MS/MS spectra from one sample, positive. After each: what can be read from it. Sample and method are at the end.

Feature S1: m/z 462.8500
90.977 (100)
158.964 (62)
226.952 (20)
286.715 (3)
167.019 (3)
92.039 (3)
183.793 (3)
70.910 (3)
Likely salt cluster ion: C4H8O10Cl2Na6K+. It comes off at 21.2 min.

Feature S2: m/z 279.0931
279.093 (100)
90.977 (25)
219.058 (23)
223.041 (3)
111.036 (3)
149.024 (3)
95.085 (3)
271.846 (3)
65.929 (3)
The ion is C18H16OP+. It comes off at 21.2 min.

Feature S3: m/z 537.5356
282.279 (100) = C18H36NO+
281.295 (30) = C18H37N2+
299.305 (22) = C18H39N2O+
283.282 (10)
537.536 (4) = C34H69N2O2+ (precursor)
300.308 (2)
Tentatively N-[2-(hexadecanoylamino)ethyl]hexadecanamide, CCCCCCCCCCCCCCCC(=O)NCCNC(=O)CCCCCCCCCCCCCCC or a related isomer (C34H68N2O2, [M+H]+). It comes off at 21.4 min.
Candidates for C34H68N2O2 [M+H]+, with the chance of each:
  0.68 N-[2-(hexadecanoylamino)ethyl]hexadecanamide, CCCCCCCCCCCCCCCC(=O)NCCNC(=O)CCCCCCCCCCCCCCC
  0.32 other

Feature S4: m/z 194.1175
194.118 (100) = C11H16NO2+ (precursor)
135.044 (52) = C8H7O2+
58.066 (15) = C3H8N+
89.060 (6)
135.091 (2)
107.049 (1)
152.118 (1)
135.117 (1)
[M]+ of C11H16NO2; best candidate, uncertain: (4-carboxyphenyl)methyl-trimethylazanium, C[N+](C)(C)Cc1ccc(C(=O)O)cc1. It comes off at 21.3 min.
Candidates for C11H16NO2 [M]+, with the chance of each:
  0.56 (4-carboxyphenyl)methyl-trimethylazanium, C[N+](C)(C)Cc1ccc(C(=O)O)cc1
  0.06 (3-carboxyphenyl)methyl-trimethylazanium, C[N+](C)(C)Cc1cccc(C(=O)O)c1
  0.38 other

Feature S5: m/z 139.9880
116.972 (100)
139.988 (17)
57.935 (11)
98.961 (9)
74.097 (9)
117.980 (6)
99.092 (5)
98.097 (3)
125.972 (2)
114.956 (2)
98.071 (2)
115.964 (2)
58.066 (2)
Likely nickel adduct ion: NiC4H6N2+. It comes off at 21.4 min.

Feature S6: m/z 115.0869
73.076 (100) = C3H9N2+
59.061 (35) = C2H7N2+
56.050 (28) = C3H6N+
60.045 (15) = C2H6NO+
74.097 (14)
74.060 (12) = C3H8NO+
115.087 (10) = C5H11N2O+ (precursor)
72.081 (4) = C4H10N+
70.066 (4)
91.001 (3)
C5H11N2O+; most likely C5H10N2O as [M+H]+. No structure assigned. It comes off at 21.1 min.
Candidates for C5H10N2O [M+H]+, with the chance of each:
  0.12 N-(1-aminopropylidene)acetamide, CCC(N)=NC(C)=O
  0.05 N-ethanimidoyl-N-methylacetamide, CC(=N)N(C)C(C)=O
  0.83 other

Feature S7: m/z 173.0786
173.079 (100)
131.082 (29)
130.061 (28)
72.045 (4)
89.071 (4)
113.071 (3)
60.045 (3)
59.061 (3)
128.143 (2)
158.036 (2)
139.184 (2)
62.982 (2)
Unknown. It comes off at 21.1 min.

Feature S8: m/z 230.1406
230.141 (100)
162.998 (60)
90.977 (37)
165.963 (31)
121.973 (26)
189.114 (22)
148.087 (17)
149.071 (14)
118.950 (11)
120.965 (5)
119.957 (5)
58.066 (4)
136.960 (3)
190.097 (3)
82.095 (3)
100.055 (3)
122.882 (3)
Ion formula probably C12H16N5+. The call may need more than this one scan. It comes off at 21.3 min.

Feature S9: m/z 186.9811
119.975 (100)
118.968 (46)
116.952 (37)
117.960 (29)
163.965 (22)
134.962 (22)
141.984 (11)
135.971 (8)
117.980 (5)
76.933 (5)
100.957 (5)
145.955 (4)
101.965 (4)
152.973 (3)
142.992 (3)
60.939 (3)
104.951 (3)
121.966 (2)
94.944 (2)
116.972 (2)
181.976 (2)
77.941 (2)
Likely inorganic or metal-containing ion. It comes off at 21.1 min.

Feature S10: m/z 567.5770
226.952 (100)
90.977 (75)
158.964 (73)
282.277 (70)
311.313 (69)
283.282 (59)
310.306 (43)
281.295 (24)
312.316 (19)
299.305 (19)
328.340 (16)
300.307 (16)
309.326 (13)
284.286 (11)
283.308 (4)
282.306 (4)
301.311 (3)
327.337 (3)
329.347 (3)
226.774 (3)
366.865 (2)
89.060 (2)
Ion formula probably C36H73N2O2+. The selected precursor is its M+2 isotope peak. It comes off at 21.5 min.

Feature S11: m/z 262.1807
262.181 (100) = C16H24NO2+ (precursor)
58.066 (33) = C3H8N+
59.061 (4)
122.989 (4)
Ion formula probably C16H24NO2+. It comes off at 21.3 min.
Candidates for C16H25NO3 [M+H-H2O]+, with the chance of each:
  0.13 Axomadol, COc1cccc(C2(O)CC(O)CCC2CN(C)C)c1
  0.87 other

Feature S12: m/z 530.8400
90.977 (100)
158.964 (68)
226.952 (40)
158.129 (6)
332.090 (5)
Likely salt cluster ion: C5H9O12Cl2Na7K+. It comes off at 21.1 min.

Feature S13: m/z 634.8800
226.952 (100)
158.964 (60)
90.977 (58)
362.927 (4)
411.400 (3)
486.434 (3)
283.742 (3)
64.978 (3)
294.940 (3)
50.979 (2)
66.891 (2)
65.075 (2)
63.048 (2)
Likely inorganic or metal-containing ion. It comes off at 21.3 min.

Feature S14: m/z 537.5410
282.279 (100) = C18H36NO+
281.295 (30) = C18H37N2+
299.305 (25) = C18H39N2O+
283.283 (11)
313.364 (3)
443.131 (3)
537.533 (3) = C34H69N2O2+ (precursor)
64.978 (3)
241.881 (3)
62.940 (2)
Tentatively N-[2-(hexadecanoylamino)ethyl]hexadecanamide, CCCCCCCCCCCCCCCC(=O)NCCNC(=O)CCCCCCCCCCCCCCC or a related isomer (C34H68N2O2, [M+H]+). Class: Fatty Acyls. It comes off at 21.2 min.
Candidates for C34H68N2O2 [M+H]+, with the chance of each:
  0.68 N-[2-(hexadecanoylamino)ethyl]hexadecanamide, CCCCCCCCCCCCCCCC(=O)NCCNC(=O)CCCCCCCCCCCCCCC
  0.32 other

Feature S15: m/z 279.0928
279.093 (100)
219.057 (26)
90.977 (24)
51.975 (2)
Ion formula probably C18H16OP+. A better scan would help confirm this. It comes off at 21.0 min.

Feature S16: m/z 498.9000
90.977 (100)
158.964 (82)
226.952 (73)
Likely salt cluster ion: C7H3O10F6Na6+. It comes off at 21.1 min.

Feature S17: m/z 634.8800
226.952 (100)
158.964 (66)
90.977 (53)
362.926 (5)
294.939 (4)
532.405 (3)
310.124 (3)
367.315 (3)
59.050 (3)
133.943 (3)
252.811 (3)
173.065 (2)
Likely inorganic or metal-containing ion. It comes off at 21.1 min.

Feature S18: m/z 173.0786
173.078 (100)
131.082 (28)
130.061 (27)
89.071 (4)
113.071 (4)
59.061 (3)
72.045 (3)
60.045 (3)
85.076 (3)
No confident match or formula. It comes off at 21.3 min.

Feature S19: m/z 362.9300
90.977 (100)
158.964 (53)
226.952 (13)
Likely salt cluster ion: C2H9O10SNa6+. It comes off at 21.2 min.

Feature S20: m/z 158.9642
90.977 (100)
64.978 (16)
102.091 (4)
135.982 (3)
Likely inorganic or metal-containing ion. It comes off at 21.2 min.

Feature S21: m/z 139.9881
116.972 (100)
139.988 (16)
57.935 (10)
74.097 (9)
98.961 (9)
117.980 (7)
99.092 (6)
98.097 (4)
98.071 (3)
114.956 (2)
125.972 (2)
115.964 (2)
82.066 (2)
Likely nickel adduct ion: NiC4H6N2+. It comes off at 21.1 min.

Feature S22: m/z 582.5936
282.278 (100) = C18H36NO+
281.295 (39) = C18H37N2+
299.304 (29) = C18H39N2O+
537.539 (15) = C34H69N2O2+
283.282 (9)
300.308 (4)
90.014 (2)
519.997 (2)
193.881 (2)
90.977 (2)
73.983 (2)
Likely N-[2-(hexadecanoylamino)ethyl]octadecanamide, CCCCCCCCCCCCCCCCCC(=O)NCCNC(=O)CCCCCCCCCCCCCCC or a close isomer (C36H72N2O2, [M+NH4]+). It comes off at 21.4 min.
Candidates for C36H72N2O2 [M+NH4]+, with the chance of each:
  0.71 N-[2-(hexadecanoylamino)ethyl]octadecanamide, CCCCCCCCCCCCCCCCCC(=O)NCCNC(=O)CCCCCCCCCCCCCCC
  0.29 other

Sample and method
Mass spectrometer: Q-Exactive plus
Study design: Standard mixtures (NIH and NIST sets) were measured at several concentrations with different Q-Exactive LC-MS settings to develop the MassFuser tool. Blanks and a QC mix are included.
Run details: method: MS1 resolution 17K, TOP4; run type: blank
Dataset: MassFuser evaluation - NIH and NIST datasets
